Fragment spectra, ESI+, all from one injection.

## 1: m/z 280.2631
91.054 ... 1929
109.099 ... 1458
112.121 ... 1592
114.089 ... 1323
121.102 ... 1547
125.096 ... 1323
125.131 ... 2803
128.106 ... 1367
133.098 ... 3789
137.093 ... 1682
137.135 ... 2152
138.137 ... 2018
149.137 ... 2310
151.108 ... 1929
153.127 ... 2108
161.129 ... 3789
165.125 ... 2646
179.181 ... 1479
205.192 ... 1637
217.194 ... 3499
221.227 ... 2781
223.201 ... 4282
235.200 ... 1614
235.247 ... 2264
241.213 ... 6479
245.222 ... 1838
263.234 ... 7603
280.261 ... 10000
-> Tentative composition C18H34NO+. Much of the strong signal is not assigned to this ion. It comes off at 6.9 min.

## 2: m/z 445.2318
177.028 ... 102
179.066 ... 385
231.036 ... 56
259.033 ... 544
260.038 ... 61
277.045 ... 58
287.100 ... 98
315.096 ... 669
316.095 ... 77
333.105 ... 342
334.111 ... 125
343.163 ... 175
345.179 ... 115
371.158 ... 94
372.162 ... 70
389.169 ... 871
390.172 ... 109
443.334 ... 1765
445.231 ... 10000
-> Tentative composition C20H39NaO7P+. Likely class: Organic phosphonic acids and derivatives. It comes off at 6.8 min.
Peak formulas, by exact mass: 445.231: C20H39NaO7P+ (precursor); 389.169: C16H31NaO7P+; 371.158: C16H29NaO6P+; 343.163: C15H29NaO5P+; 333.105: C12H23NaO7P+; 315.096: C12H21NaO6P+; 287.100: C11H21NaO5P+; 259.033: C8H13NaO6P+; 177.028: C4H11NaO4P+

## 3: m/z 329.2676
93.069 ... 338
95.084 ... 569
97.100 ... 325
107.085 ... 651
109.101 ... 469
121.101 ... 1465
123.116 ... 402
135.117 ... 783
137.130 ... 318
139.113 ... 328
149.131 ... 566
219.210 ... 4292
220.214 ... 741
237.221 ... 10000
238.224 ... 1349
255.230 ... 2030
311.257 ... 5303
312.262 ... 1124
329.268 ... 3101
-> Probably MG 16:1, C19H36O4, as [M+H]+. It comes off at 6.7 min.
Peak formulas, by exact mass: 329.268: C19H37O4+ (precursor); 311.257: C19H35O3+; 255.230: C16H31O2+; 237.221: C16H29O+; 219.210: C16H27+; 135.117: C10H15+; 123.116: C9H15+; 121.101: C9H13+; 109.101: C8H13+; 107.085: C8H11+; 95.084: C7H11+

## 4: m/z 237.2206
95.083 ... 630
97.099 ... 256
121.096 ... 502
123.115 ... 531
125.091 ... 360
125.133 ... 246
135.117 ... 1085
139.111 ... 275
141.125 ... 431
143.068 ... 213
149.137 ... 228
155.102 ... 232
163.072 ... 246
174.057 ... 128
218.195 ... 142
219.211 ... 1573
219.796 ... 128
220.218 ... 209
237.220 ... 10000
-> Ion C16H29O+, likely [M+H]+ of C16H28O; structure open. It comes off at 6.8 min.

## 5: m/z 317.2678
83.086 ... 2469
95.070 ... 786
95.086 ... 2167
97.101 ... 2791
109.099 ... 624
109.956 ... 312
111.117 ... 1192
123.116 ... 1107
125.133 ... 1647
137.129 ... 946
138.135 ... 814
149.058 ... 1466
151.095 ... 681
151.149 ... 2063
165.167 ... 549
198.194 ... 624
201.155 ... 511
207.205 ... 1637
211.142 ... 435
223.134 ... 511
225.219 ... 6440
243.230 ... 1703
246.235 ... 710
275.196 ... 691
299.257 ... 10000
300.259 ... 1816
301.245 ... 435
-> Probably MG 15:0, C18H36O4, as [M+H]+. It comes off at 6.8 min.
Peak formulas, by exact mass: 299.257: C18H35O3+; 243.230: C15H31O2+; 151.149: C11H19+; 151.095: C6H15O4+; 125.133: C9H17+; 123.116: C9H15+; 111.117: C8H15+; 97.101: C7H13+; 95.086: C7H11+; 83.086: C6H11+

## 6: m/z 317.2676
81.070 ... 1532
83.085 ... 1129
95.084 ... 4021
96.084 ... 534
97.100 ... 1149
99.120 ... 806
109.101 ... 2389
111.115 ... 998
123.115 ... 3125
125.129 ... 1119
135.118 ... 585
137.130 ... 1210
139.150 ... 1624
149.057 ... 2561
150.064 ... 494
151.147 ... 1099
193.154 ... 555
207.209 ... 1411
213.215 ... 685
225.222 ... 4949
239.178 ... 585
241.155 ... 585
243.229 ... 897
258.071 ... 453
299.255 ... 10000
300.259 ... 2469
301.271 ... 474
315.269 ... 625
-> Probably MG 15:0, C18H36O4, as [M+H]+. It comes off at 6.8 min.
Peak formulas, by exact mass: 299.255: C18H35O3+; 225.222: C15H29O+; 207.209: C15H27+; 151.147: C11H19+; 135.118: C10H15+; 109.101: C8H13+; 97.100: C7H13+; 95.084: C7H11+; 83.085: C6H11+; 81.070: C6H9+

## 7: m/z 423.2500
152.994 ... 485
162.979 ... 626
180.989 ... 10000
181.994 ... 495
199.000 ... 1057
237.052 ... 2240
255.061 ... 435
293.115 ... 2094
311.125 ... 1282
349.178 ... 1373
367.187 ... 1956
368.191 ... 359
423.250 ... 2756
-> [M+H]+ of C20H39O7P, probably dibutyl 2-dibutoxyphosphorylbutanedioate, CCCCOC(=O)CC(C(=O)OCCCC)P(=O)(OCCCC)OCCCC. It comes off at 6.8 min.
Peak formulas, by exact mass: 423.250: C20H40O7P+ (precursor); 367.187: C16H32O7P+; 349.178: C16H30O6P+; 311.125: C12H24O7P+; 293.115: C12H22O6P+; 255.061: C8H16O7P+; 237.052: C8H14O6P+; 199.000: C4H8O7P+; 180.989: C4H6O6P+; 162.979: C4H4O5P+; 152.994: C3H6O5P+
Possible structures for C20H39O7P [M+H]+ (probability): dibutyl 2-dibutoxyphosphorylbutanedioate, CCCCOC(=O)CC(C(=O)OCCCC)P(=O)(OCCCC)OCCCC (0.76); not listed (0.24)

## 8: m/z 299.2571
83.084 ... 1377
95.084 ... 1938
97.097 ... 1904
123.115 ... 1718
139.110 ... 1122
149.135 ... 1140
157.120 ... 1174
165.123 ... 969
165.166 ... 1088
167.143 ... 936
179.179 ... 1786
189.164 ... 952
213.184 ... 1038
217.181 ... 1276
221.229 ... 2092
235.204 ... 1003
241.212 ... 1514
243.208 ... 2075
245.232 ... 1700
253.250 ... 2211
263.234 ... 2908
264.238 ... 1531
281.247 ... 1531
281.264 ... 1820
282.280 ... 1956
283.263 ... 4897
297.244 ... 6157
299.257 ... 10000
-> Ion formula C18H35O3+; adduct and structure open. It comes off at 6.7 min.

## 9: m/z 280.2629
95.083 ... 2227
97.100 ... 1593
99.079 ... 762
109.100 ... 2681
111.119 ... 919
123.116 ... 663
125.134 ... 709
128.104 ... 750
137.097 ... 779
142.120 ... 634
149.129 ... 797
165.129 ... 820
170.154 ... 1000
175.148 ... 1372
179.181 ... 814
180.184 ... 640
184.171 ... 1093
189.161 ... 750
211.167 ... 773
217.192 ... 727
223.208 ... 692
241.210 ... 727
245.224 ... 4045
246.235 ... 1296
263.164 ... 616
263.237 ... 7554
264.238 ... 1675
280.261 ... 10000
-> A weak lead: FA 18:2 amide, C18H33NO, [M+H]+. It comes off at 6.8 min.
Peak formulas, by exact mass: 280.261: C18H34NO+ (precursor); 263.237: C18H31O+; 245.224: C18H29+; 170.154: C10H20NO+; 125.134: C9H17+; 123.116: C9H15+; 109.100: C8H13+; 97.100: C7H13+

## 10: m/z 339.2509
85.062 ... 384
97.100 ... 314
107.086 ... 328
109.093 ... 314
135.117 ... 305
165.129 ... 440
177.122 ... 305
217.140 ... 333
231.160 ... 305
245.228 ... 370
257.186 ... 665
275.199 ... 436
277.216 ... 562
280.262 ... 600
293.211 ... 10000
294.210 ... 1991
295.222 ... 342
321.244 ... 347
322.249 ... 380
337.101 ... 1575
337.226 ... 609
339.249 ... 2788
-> Ion formula C18H36NaO4+; adduct and structure open. Another ion of the same compound would help confirm this. It comes off at 6.8 min.

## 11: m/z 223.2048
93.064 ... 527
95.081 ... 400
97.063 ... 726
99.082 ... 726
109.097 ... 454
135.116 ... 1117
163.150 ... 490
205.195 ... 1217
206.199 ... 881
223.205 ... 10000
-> Tentatively Guaiol(-), CC1CCC(C(C)(C)O)CC2=C1CCC2C (C15H26O, [M+H]+). It comes off at 6.9 min.

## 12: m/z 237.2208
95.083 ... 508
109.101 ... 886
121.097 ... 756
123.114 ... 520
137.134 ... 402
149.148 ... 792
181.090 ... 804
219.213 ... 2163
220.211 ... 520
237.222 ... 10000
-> Ion formula C16H29O+; adduct and structure open. This scan alone may not settle the call. It comes off at 6.8 min.

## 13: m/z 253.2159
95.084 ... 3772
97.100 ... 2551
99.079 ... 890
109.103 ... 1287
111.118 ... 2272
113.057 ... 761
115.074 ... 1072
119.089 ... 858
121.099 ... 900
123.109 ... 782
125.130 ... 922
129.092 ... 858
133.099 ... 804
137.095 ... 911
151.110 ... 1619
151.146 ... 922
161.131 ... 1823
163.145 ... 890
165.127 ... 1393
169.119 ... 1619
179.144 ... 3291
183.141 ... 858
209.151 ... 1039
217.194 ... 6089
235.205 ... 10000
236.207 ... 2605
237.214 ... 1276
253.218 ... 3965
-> Ion C16H29O2+, likely [M+H]+ of C16H28O2; structure open. This scan alone may not settle the call. It comes off at 6.8 min.
Peak formulas, by exact mass: 253.218: C16H29O2+ (precursor); 235.205: C16H27O+; 217.194: C16H25+; 179.144: C12H19O+; 165.127: C11H17O+; 137.095: C9H13O+; 129.092: C7H13O2+; 115.074: C6H11O2+; 99.079: C6H11O+; 97.100: C7H13+

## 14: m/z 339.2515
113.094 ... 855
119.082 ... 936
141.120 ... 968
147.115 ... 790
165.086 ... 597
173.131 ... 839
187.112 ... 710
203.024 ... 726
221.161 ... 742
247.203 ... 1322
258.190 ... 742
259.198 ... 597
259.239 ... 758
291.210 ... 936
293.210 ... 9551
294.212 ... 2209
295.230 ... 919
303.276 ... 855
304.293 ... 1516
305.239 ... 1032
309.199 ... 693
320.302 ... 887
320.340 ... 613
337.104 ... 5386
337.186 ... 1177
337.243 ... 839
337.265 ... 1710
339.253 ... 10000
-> Ion formula C18H36NaO4+; adduct and structure open. Another ion of the same compound would help confirm this. It comes off at 6.9 min.

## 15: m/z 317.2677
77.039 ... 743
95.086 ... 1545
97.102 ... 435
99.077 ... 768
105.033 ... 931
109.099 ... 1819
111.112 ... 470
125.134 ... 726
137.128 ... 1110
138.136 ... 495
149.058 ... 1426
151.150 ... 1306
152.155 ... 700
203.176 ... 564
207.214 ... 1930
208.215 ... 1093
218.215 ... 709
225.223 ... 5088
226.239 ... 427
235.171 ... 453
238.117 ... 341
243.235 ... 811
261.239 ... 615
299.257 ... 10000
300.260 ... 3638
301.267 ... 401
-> Ion formula C18H37O4+; adduct and structure open. This scan alone may not settle the call. It comes off at 6.8 min.

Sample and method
Organism or sample type: Homo sapiens
Mass spectrometer: maXis
Study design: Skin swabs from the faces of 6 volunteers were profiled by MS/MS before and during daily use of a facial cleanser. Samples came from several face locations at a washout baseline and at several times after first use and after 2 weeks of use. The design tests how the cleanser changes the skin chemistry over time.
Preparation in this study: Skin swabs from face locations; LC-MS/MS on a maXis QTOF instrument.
Material: facial skin swab
Time: day 1, 4 hours after first use
Treatment: Colgate facial cleanser
Data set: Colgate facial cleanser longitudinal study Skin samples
Keywords: Facial cleanser, skin, temporal
